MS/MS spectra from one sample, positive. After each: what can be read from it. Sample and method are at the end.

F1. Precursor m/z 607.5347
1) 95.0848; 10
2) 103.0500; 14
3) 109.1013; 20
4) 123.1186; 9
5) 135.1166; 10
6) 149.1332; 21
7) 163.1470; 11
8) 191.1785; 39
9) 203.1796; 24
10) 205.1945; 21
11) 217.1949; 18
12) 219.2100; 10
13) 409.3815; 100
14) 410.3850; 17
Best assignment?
No confident match or formula. It comes off at 934 s.

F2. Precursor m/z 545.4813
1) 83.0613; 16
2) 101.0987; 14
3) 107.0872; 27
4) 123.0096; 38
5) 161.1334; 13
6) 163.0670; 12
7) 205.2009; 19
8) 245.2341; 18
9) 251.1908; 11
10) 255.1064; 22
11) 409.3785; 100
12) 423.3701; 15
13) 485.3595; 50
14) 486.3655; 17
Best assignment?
Small ions: 107.0872 C8H11+, 83.0613 C4H7N2+. It comes off at 933 s.

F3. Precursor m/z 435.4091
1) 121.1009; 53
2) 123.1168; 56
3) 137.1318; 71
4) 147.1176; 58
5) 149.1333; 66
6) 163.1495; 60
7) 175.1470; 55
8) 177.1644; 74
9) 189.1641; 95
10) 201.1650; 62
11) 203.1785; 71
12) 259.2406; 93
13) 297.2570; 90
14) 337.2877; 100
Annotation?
Unknown. It comes off at 929 s.

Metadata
Source: Euphorbia globosa
Mass spectrometer: Maxis II q-TOF
Preparation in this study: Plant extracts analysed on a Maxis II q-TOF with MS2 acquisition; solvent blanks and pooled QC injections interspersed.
Study: Various plant parts
